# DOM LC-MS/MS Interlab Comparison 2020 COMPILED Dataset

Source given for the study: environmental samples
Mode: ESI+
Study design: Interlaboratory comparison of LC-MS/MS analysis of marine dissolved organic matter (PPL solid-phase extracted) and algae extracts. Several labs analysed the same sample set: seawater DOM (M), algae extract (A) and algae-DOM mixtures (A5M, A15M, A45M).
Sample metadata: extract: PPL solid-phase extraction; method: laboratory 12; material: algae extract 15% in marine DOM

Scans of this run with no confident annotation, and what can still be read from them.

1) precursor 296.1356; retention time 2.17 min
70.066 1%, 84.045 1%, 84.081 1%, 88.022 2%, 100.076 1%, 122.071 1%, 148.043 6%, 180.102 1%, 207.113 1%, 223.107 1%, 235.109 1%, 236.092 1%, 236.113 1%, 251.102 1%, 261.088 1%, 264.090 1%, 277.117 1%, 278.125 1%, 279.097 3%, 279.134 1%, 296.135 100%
Mass differences fit H2O to 278.125. Low-mass fragments fit 122.071 C6H8N3+, 100.076 C5H10NO+, 84.081 C5H10N+, 84.045 C4H6NO+, 70.066 C4H8N+. Formula: undetermined. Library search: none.

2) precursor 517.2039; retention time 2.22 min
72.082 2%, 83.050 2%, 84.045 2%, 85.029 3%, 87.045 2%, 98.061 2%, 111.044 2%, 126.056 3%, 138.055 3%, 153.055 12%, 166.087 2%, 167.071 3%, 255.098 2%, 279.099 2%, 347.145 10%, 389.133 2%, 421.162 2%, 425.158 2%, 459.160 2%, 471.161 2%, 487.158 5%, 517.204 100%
C22H33N2O12+; most likely C22H32N2O12 as [M+H]+. No structure assigned. (p = 0.73).
Possible structures for C22H32N2O12 [M+H]+ (probability): COC1=C(NC(CCC(NC2=C(OC)C(=O)CC(O)(CO)C2)C(=O)O)C(=O)O)CC(O)(CO)CC1=O (in silico): 0.12; other: 0.88
Assigned peaks: 517.204 = C22H33N2O12+ precursor; 487.158 = C20H27N2O12+ (C2H6 lost); 471.161 = C20H27N2O11+ (C2H6O lost); 425.158 = C19H25N2O9+ (C3H8O3 lost); 421.162 = C20H25N2O8+ (C2H8O4 lost); 389.133 = C16H23NO10+•; 279.099 = C13H15N2O5+; 255.098 = C11H15N2O5+; 167.071 = C9H11O3+; 166.087 = C9H12NO2+; 153.055 = C8H9O3+; 138.055 = C7H8NO2+; 126.056 = C6H8NO2+; 111.044 = C6H7O2+; 98.061 = C5H8NO+; 87.045 = C4H7O2+; 85.029 = C4H5O2+; 84.045 = C4H6NO+; 83.050 = C5H7O+; 72.082 = C4H10N+

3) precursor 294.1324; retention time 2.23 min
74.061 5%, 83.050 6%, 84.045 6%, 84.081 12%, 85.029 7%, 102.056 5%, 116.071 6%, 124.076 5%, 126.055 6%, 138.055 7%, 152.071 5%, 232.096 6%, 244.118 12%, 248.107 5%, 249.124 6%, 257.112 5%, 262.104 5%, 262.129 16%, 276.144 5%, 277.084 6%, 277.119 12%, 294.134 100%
Low-mass fragments fit 152.071 C8H10NO2+, 138.055 C7H8NO2+, 126.055 C6H8NO2+, 124.076 C7H10NO+, 116.071 C5H10NO2+, 102.056 C4H8NO2+, 85.029 C4H5O2+, 84.081 C5H10N+, 84.045 C4H6NO+, 83.050 C5H7O+, 74.061 C3H8NO+. Formula: undetermined. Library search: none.

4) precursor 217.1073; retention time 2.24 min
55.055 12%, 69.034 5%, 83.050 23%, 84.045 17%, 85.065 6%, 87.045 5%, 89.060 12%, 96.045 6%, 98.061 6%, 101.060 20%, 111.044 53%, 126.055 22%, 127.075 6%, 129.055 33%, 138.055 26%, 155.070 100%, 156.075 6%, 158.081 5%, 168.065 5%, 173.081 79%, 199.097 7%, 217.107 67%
Tentatively Lactone G (AA-DEG), O=C1CCCCC(=O)OCCOCCO1 or a related isomer (C10H16O5, [M+H]+). (p = 0.60).
Possible structures for C10H16O5 [M+H]+ (probability): Lactone G (AA-DEG), O=C1CCCCC(=O)OCCOCCO1: 0.40; other: 0.60
Assigned peaks: 217.107 = C10H17O5+ precursor; 199.097 = C10H15O4+ (H2O lost); 173.081 = C8H13O4+ (C2H4O lost); 155.070 = C8H11O3+ (C2H6O2 lost); 129.055 = C6H9O3+ (C4H8O2 lost); 127.075 = C7H11O2+ (C3H6O3 lost); 111.044 = C6H7O2+ (C4H10O3 lost); 101.060 = C5H9O2+ (C5H8O3 lost); 89.060 = C4H9O2+ (C6H8O3 lost); 87.045 = C4H7O2+ (C6H10O3 lost); 85.065 = C5H9O+ (C5H8O4 lost); 83.050 = C5H7O+ (C5H10O4 lost); 69.034 = C4H5O+ (C6H12O4 lost); 55.055 = C4H7+ (C6H10O5 lost)

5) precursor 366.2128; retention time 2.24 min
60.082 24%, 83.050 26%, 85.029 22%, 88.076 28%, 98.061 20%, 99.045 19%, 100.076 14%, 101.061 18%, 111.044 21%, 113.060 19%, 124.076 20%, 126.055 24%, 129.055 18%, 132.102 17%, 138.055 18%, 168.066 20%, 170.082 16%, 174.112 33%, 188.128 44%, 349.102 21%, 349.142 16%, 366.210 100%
Low-mass fragments fit 132.102 C6H14NO2+, 129.055 C6H9O3+, 126.055 C6H8NO2+, 124.076 C7H10NO+, 113.060 C6H9O2+, 101.061 C5H9O2+, 100.076 C5H10NO+, 99.045 C5H7O2+, 98.061 C5H8NO+, 88.076 C4H10NO+, 85.029 C4H5O2+, 83.050 C5H7O+, 60.082 C3H10N+. Formula: undetermined. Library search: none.

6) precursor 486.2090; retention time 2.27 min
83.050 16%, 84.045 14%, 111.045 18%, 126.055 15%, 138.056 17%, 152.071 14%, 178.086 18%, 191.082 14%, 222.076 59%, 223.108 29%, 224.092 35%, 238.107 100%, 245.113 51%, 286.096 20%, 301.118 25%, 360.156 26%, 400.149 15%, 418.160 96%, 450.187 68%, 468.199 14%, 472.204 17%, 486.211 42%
Mass differences fit H2O to 468.199. Low-mass fragments fit 152.071 C8H10NO2+, 138.056 C7H8NO2+, 126.055 C6H8NO2+, 111.045 C6H7O2+, 84.045 C4H6NO+, 83.050 C5H7O+. Formula: undetermined. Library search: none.

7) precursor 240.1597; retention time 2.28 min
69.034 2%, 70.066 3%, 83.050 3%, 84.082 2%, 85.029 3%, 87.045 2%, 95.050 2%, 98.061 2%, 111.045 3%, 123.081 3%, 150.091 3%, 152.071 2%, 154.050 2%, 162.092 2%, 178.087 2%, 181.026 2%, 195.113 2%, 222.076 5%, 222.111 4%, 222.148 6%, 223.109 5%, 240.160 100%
Ion formula probably C13H22NO3+. (p = 0.79).
Assigned peaks: 240.160 = C13H22NO3+ precursor; 178.087 = C10H12NO2+ (C3H10O lost); 162.092 = C10H12NO+ (C3H10O2 lost); 154.050 = C7H8NO3+ (C6H14 lost); 152.071 = C8H10NO2+ (C5H12O lost); 150.091 = C9H12NO+ (C4H10O2 lost); 111.045 = C6H7O2+ (C7H15NO lost); 98.061 = C5H8NO+ (C8H14O2 lost); 95.050 = C6H7O+ (C7H15NO2 lost); 87.045 = C4H7O2+ (C9H15NO lost); 85.029 = C4H5O2+ (C9H17NO lost); 84.082 = C5H10N+ (C8H12O3 lost); 83.050 = C5H7O+ (C8H15NO2 lost); 70.066 = C4H8N+ (C9H14O3 lost); 69.034 = C4H5O+ (C9H17NO2 lost)

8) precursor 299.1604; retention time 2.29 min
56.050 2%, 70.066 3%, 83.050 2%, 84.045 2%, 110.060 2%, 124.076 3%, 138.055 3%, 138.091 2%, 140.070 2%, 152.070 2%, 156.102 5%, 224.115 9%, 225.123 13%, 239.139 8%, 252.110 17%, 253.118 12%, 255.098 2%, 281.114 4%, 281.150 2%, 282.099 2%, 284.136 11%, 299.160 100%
Ion formula probably C14H23N2O5+. (p = 0.80).
Assigned peaks: 299.160 = C14H23N2O5+ precursor; 281.150 = C14H21N2O4+ (H2O lost); 255.098 = C11H15N2O5+ (C3H8 lost); 252.110 = C12H16N2O4+•; 239.139 = C12H19N2O3+ (C2H4O2 lost); 224.115 = C11H16N2O3+•; 156.102 = C8H14NO2+ (C6H9NO3 lost); 140.070 = C7H10NO2+ (C7H13NO3 lost); 138.091 = C8H12NO+ (C6H11NO4 lost); 138.055 = C7H8NO2+ (C7H15NO3 lost); 124.076 = C7H10NO+ (C7H13NO4 lost); 110.060 = C6H8NO+ (C8H15NO4 lost); 84.045 = C4H6NO+; 83.050 = C5H7O+; 70.066 = C4H8N+; 56.050 = C3H6N+

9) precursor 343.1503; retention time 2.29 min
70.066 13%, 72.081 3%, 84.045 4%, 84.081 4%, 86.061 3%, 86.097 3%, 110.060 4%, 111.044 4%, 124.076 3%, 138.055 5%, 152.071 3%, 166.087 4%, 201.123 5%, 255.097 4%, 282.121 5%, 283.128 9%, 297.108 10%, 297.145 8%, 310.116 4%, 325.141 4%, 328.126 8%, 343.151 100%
C15H23N2O7+; most likely C15H22N2O7 as [M+H]+. No structure assigned. (p = 0.80).
Assigned peaks: 343.151 = C15H23N2O7+ precursor; 328.126 = C14H20N2O7+•; 325.141 = C15H21N2O6+ (H2O lost); 310.116 = C14H18N2O6+•; 297.145 = C14H21N2O5+ (CH2O2 lost); 282.121 = C13H18N2O5+•; 255.097 = C11H15N2O5+ (C4H8O2 lost); 201.123 = C9H17N2O3+ (C6H6O4 lost); 166.087 = C9H12NO2+ (C6H11NO5 lost); 152.071 = C8H10NO2+ (C7H13NO5 lost); 138.055 = C7H8NO2+; 124.076 = C7H10NO+; 111.044 = C6H7O2+; 110.060 = C6H8NO+; 86.097 = C5H12N+; 86.061 = C4H8NO+; 84.081 = C5H10N+; 84.045 = C4H6NO+; 72.081 = C4H10N+; 70.066 = C4H8N+

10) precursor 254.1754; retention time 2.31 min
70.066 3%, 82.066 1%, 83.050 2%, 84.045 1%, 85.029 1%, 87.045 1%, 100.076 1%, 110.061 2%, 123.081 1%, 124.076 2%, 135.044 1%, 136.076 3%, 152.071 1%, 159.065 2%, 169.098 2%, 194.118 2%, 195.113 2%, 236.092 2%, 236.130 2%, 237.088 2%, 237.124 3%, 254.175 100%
Ion formula probably C14H24NO3+. (p = 0.82).
Assigned peaks: 254.175 = C14H24NO3+ precursor; 194.118 = C11H16NO2+ (C3H8O lost); 152.071 = C8H10NO2+ (C6H14O lost); 136.076 = C8H10NO+ (C6H14O2 lost); 135.044 = C8H7O2+ (C6H17NO lost); 124.076 = C7H10NO+ (C7H14O2 lost); 110.061 = C6H8NO+ (C8H16O2 lost); 100.076 = C5H10NO+ (C9H14O2 lost); 87.045 = C4H7O2+ (C10H17NO lost); 85.029 = C4H5O2+ (C10H19NO lost); 84.045 = C4H6NO+ (C10H18O2 lost); 83.050 = C5H7O+ (C9H17NO2 lost); 82.066 = C5H8N+ (C9H16O3 lost); 70.066 = C4H8N+ (C10H16O3 lost)

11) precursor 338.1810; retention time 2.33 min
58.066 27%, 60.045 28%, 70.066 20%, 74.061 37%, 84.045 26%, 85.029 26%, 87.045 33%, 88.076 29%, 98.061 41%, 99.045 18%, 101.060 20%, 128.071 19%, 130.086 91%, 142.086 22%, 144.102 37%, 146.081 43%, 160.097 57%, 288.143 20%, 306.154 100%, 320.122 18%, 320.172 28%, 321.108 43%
C14H28NO8+; most likely C14H27NO8 as [M+H]+. No structure assigned. (p = 0.91).
Assigned peaks: 320.172 = C14H26NO7+ (H2O lost); 160.097 = C7H14NO3+ (C7H14O5 lost); 146.081 = C6H12NO3+ (C8H16O5 lost); 144.102 = C7H14NO2+ (C7H14O6 lost); 142.086 = C7H12NO2+ (C7H16O6 lost); 130.086 = C6H12NO2+; 128.071 = C6H10NO2+; 101.060 = C5H9O2+; 99.045 = C5H7O2+; 98.061 = C5H8NO+; 88.076 = C4H10NO+; 87.045 = C4H7O2+; 85.029 = C4H5O2+; 84.045 = C4H6NO+; 74.061 = C3H8NO+; 70.066 = C4H8N+; 60.045 = C2H6NO+; 58.066 = C3H8N+

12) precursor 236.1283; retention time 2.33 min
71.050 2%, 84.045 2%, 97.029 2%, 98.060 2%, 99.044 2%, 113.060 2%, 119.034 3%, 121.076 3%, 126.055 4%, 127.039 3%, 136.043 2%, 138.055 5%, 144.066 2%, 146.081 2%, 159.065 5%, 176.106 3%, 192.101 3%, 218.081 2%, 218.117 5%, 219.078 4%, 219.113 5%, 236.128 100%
Ion formula probably C13H18NO3+. (p = 0.88).
Assigned peaks: 236.128 = C13H18NO3+ precursor; 218.117 = C13H16NO2+ (H2O lost); 146.081 = C6H12NO3+ (C7H6 lost); 144.066 = C6H10NO3+ (C7H8 lost); 138.055 = C7H8NO2+ (C6H10O lost); 127.039 = C6H7O3+ (C7H11N lost); 126.055 = C6H8NO2+ (C7H10O lost); 113.060 = C6H9O2+ (C7H9NO lost); 99.044 = C5H7O2+ (C8H11NO lost); 98.060 = C5H8NO+ (C8H10O2 lost); 97.029 = C5H5O2+ (C8H13NO lost); 84.045 = C4H6NO+ (C9H12O2 lost); 71.050 = C4H7O+ (C9H11NO2 lost)

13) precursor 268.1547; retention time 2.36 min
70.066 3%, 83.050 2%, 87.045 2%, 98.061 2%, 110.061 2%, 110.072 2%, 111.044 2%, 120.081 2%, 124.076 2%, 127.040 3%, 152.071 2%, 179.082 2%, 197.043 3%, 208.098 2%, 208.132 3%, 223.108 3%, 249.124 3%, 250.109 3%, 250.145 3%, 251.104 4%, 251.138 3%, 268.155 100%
Ion formula probably C14H22NO4+. (p = 0.64).
Assigned peaks: 268.155 = C14H22NO4+ precursor; 250.145 = C14H20NO3+ (H2O lost); 208.098 = C11H14NO3+ (C3H8O lost); 152.071 = C8H10NO2+ (C6H12O2 lost); 127.040 = C6H7O3+ (C8H15NO lost); 124.076 = C7H10NO+ (C7H12O3 lost); 120.081 = C8H10N+ (C6H12O4 lost); 111.044 = C6H7O2+ (C8H15NO2 lost); 110.061 = C6H8NO+ (C8H14O3 lost); 98.061 = C5H8NO+ (C9H14O3 lost); 87.045 = C4H7O2+ (C10H15NO2 lost); 83.050 = C5H7O+ (C9H15NO3 lost); 70.066 = C4H8N+ (C10H14O4 lost)

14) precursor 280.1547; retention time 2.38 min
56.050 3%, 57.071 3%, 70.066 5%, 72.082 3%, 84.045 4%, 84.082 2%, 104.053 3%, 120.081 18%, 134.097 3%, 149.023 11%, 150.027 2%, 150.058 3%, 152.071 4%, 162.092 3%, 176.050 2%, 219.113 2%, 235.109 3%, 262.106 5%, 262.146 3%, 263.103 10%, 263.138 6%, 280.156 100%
Ion formula probably C15H22NO4+. (p = 0.86).
Assigned peaks: 280.156 = C15H22NO4+ precursor; 162.092 = C10H12NO+ (C5H10O3 lost); 152.071 = C8H10NO2+ (C7H12O2 lost); 149.023 = C8H5O3+ (C7H17NO lost); 134.097 = C9H12N+ (C6H10O4 lost); 120.081 = C8H10N+ (C7H12O4 lost); 84.082 = C5H10N+ (C10H12O4 lost); 84.045 = C4H6NO+ (C11H16O3 lost); 72.082 = C4H10N+; 70.066 = C4H8N+; 57.071 = C4H9+; 56.050 = C3H6N+

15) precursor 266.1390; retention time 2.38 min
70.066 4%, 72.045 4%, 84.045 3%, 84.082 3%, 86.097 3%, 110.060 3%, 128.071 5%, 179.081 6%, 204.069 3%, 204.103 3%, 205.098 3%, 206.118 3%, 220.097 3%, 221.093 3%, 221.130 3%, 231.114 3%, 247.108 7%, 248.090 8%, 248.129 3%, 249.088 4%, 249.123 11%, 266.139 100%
Ion formula C14H20NO4+; adduct and structure open. This scan alone may not settle the call. (p = 0.98).
Assigned peaks: 266.139 = C14H20NO4+ precursor; 248.129 = C14H18NO3+ (H2O lost); 220.097 = C12H14NO3+ (C2H6O lost); 206.118 = C12H16NO2+ (C2H4O2 lost); 204.103 = C12H14NO2+ (C2H6O2 lost); 128.071 = C6H10NO2+ (C8H10O2 lost); 110.060 = C6H8NO+ (C8H12O3 lost); 86.097 = C5H12N+ (C9H8O4 lost); 84.082 = C5H10N+ (C9H10O4 lost); 84.045 = C4H6NO+ (C10H14O3 lost); 72.045 = C3H6NO+ (C11H14O3 lost); 70.066 = C4H8N+ (C10H12O4 lost)
